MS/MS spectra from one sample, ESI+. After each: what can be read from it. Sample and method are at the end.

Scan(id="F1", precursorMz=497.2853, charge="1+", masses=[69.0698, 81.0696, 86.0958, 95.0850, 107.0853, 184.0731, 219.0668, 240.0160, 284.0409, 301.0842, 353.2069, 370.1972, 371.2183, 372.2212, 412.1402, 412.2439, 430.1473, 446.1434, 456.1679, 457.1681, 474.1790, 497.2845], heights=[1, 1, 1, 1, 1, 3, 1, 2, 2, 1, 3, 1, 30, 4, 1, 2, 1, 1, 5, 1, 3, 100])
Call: Ion C28H42NaO6+, likely [M+Na]+ of C28H42O6; structure open. Confidence 0.73. Eluted at 7.2 min.
Assigned peaks: m/z 95.0850 C7H11+ | m/z 353.2069 C21H30NaO3+ (C7H12O3 lost) | m/z 371.2183 C21H32NaO4+ (C7H10O2 lost) | m/z 497.2845 C28H42NaO6+ precursor

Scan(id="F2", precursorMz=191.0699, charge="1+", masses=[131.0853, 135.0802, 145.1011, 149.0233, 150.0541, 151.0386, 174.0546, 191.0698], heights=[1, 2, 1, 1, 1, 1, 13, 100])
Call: Likely calcium adduct ion: CaC5H15N2O3+. Confidence 0.74. Eluted at 7.3 min.

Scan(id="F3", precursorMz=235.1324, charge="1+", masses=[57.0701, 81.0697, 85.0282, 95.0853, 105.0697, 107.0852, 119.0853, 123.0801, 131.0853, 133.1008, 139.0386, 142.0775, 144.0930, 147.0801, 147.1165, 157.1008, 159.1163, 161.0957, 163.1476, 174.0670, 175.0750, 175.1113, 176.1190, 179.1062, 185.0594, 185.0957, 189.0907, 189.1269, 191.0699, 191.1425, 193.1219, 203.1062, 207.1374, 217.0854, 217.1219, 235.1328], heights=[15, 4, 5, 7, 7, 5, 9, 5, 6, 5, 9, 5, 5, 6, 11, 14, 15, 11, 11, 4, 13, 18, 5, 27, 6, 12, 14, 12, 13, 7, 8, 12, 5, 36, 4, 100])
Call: Ion C14H19O3+, likely [M+H]+ of C14H18O3; structure open. Class: Pyrans. Confidence 0.87. Eluted at 7.3 min.
Possible structures for C14H18O3 [M+H]+ (probability): Phomenin B, CC=C(C)C=C(C)c1cc(OC)c(C)c(=O)o1: 28% | CC=C(C)C=C(C)c1oc(=O)cc(OC)c1C: 14% | CCC=C(C)C=Cc1cc(OC)c(C)c(=O)o1: 4% | not listed: 54%
Assigned peaks: m/z 57.0701 C4H9+ (C10H10O3 lost) | m/z 81.0697 C6H9+ (C8H10O3 lost) | m/z 85.0282 C4H5O2+ (C10H14O lost) | m/z 95.0853 C7H11+ (C7H8O3 lost) | m/z 105.0697 C8H9+ (C6H10O3 lost) | m/z 107.0852 C8H11+ (C6H8O3 lost) | m/z 119.0853 C9H11+ (C5H8O3 lost) | m/z 123.0801 C8H11O+ (C6H8O2 lost) | m/z 131.0853 C10H11+ (C4H8O3 lost) | m/z 133.1008 C10H13+ (C4H6O3 lost) | m/z 139.0386 C7H7O3+ (C7H12 lost) | m/z 142.0775 C11H10+• | m/z 144.0930 C11H12+• | m/z 147.0801 C10H11O+ (C4H8O2 lost) | m/z 147.1165 C11H15+ (C3H4O3 lost) | m/z 157.1008 C12H13+ (C2H6O3 lost) | m/z 159.1163 C12H15+ (C2H4O3 lost) | m/z 161.0957 C11H13O+ (C3H6O2 lost) | m/z 163.1476 C12H19+ (C2O3 lost) | m/z 175.0750 C11H11O2+ (C3H8O lost) | m/z 175.1113 C12H15O+ (C2H4O2 lost) | m/z 176.1190 C12H16O+• | m/z 179.1062 C11H15O2+ (C3H4O lost) | m/z 185.0957 C13H13O+ (CH6O2 lost) | m/z 189.0907 C12H13O2+ (C2H6O lost) | m/z 189.1269 C13H17O+ (CH2O2 lost) | m/z 191.0699 C11H11O3+ (C3H8 lost) | m/z 191.1425 C13H19O+ (CO2 lost) | m/z 193.1219 C12H17O2+ (C2H2O lost) | m/z 203.1062 C13H15O2+ (CH4O lost) | m/z 207.1374 C13H19O2+ (CO lost) | m/z 217.1219 C14H17O2+ (H2O lost) | m/z 235.1328 C14H19O3+ precursor

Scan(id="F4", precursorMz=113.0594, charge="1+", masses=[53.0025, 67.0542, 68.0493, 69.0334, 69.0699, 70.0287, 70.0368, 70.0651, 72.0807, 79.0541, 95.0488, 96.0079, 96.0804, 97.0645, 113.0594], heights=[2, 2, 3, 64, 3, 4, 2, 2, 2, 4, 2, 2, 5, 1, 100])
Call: Tentatively (Hydroxyethyl)methacrylate, C=C(C)C(=O)OCCO (C6H10O3, [M+H-H2O]+). Confidence 0.67. Eluted at 7.3 min.
Possible structures for C6H10O3 [M+H-H2O]+ (probability): (Hydroxyethyl)methacrylate, C=C(C)C(=O)OCCO: 67% | not listed: 33%
Assigned peaks: m/z 69.0334 C4H5O+ (C2H4O lost) | m/z 69.0699 C5H9+ (CO2 lost) | m/z 113.0594 C6H9O2+ precursor

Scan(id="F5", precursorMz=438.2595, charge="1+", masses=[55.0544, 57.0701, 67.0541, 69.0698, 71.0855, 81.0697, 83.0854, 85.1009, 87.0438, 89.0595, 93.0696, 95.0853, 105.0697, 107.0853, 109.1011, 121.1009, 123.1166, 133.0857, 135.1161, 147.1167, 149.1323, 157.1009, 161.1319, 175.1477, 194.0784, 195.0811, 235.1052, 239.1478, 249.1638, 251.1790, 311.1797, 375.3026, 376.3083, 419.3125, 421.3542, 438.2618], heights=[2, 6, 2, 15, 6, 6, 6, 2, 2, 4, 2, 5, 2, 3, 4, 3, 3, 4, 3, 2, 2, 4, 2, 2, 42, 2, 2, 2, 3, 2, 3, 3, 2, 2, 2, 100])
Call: Best ion formula, uncertain: C25H37NNaO4+. This ion alone may not settle the call. Confidence 0.71. Eluted at 7.3 min.
Assigned peaks: m/z 55.0544 C4H7+ | m/z 57.0701 C4H9+ | m/z 67.0541 C5H7+ | m/z 69.0698 C5H9+ | m/z 71.0855 C5H11+ | m/z 81.0697 C6H9+ | m/z 83.0854 C6H11+ | m/z 85.1009 C6H13+ | m/z 87.0438 C4H7O2+ | m/z 93.0696 C7H9+ | m/z 95.0853 C7H11+ | m/z 105.0697 C8H9+ | m/z 107.0853 C8H11+ | m/z 109.1011 C8H13+ | m/z 123.1166 C9H15+ | m/z 135.1161 C10H15+ | m/z 147.1167 C11H15+ | m/z 149.1323 C11H17+ | m/z 157.1009 C12H13+ | m/z 161.1319 C12H17+ | m/z 175.1477 C13H19+ | m/z 194.0784 C8H13NNaO3+ | m/z 249.1638 C19H21+ (C6H16NNaO4 lost) | m/z 251.1790 C19H23+ (C6H14NNaO4 lost) | m/z 311.1797 C24H23+ (CH14NNaO4 lost) | m/z 438.2618 C25H37NNaO4+ precursor

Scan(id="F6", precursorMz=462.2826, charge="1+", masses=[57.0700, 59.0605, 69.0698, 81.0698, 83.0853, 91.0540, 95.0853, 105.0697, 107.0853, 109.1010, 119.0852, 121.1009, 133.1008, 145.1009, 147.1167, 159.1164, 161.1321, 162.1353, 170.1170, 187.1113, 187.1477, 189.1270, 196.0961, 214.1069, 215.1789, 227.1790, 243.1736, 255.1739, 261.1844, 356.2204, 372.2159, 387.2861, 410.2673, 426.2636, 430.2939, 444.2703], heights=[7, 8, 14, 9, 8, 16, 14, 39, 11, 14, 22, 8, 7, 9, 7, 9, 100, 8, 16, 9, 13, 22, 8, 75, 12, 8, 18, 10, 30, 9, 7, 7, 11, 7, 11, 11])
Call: Ion C26H40NO6+, likely [M+H]+ of C26H39NO6; structure open. Confidence 0.87. Eluted at 7.3 min.
Assigned peaks: m/z 57.0700 C4H9+ | m/z 69.0698 C5H9+ | m/z 81.0698 C6H9+ | m/z 83.0853 C6H11+ | m/z 91.0540 C7H7+ | m/z 95.0853 C7H11+ | m/z 105.0697 C8H9+ | m/z 107.0853 C8H11+ | m/z 109.1010 C8H13+ | m/z 119.0852 C9H11+ | m/z 133.1008 C10H13+ | m/z 145.1009 C11H13+ | m/z 147.1167 C11H15+ | m/z 159.1164 C12H15+ | m/z 161.1321 C12H17+ | m/z 170.1170 C9H16NO2+ | m/z 187.1113 C13H15O+ | m/z 187.1477 C14H19+ | m/z 189.1270 C13H17O+ | m/z 196.0961 C10H14NO3+ | m/z 214.1069 C10H16NO4+ | m/z 215.1789 C16H23+ | m/z 227.1790 C17H23+ | m/z 243.1736 C17H23O+ | m/z 255.1739 C18H23O+ | m/z 261.1844 C17H25O2+ | m/z 356.2204 C22H30NO3+ (C4H10O3 lost) | m/z 372.2159 C22H30NO4+ (C4H10O2 lost) | m/z 426.2636 C26H36NO4+ (2 H2O lost)

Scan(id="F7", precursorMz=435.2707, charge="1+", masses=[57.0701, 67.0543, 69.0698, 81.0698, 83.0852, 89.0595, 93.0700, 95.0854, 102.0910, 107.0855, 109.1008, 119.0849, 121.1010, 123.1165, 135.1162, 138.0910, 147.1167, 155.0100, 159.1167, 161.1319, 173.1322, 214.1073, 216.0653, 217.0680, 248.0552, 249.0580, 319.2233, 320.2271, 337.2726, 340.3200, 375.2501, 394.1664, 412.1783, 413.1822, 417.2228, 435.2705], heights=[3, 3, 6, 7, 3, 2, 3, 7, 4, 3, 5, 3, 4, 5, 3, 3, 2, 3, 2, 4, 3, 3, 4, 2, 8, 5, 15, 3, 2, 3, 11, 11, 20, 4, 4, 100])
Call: Best ion formula, uncertain: C23H40NaO6+. A better scan would help confirm this. Confidence 0.81. Eluted at 7.3 min.
Assigned peaks: m/z 57.0701 C4H9+ | m/z 67.0543 C5H7+ | m/z 69.0698 C5H9+ | m/z 81.0698 C6H9+ | m/z 83.0852 C6H11+ | m/z 93.0700 C7H9+ | m/z 95.0854 C7H11+ | m/z 107.0855 C8H11+ | m/z 109.1008 C8H13+ | m/z 119.0849 C9H11+ | m/z 123.1165 C9H15+ | m/z 135.1162 C10H15+ | m/z 147.1167 C11H15+ | m/z 159.1167 C12H15+ | m/z 161.1319 C12H17+ | m/z 173.1322 C13H17+ | m/z 217.0680 C7H14NaO6+ | m/z 319.2233 C18H32NaO3+ (C5H8O3 lost) | m/z 337.2726 C21H37O3+ (C2H3NaO3 lost) | m/z 375.2501 C21H36NaO4+ (C2H4O2 lost) | m/z 435.2705 C23H40NaO6+ precursor

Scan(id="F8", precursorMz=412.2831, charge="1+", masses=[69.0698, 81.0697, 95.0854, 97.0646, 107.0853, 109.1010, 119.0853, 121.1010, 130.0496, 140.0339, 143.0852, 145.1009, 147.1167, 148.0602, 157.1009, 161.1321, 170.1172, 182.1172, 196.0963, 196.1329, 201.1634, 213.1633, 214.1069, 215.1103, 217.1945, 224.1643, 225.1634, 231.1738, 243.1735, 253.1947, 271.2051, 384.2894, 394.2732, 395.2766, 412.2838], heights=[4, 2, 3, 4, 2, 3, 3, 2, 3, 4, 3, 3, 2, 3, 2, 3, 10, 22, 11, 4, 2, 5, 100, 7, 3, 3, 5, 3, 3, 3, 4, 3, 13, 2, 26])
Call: Composition C26H38NO3+; not identified further. Much of the strong signal is not assigned to this ion. Eluted at 7.3 min.

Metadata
Sample origin: Alternaria
Instrument: Q Exactive
Sample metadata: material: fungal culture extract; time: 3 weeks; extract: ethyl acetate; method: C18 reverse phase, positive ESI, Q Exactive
Data set: Chemical and Genetic Fungal Diversity
Tags: LCMS, ALTERNARIA
MassIVE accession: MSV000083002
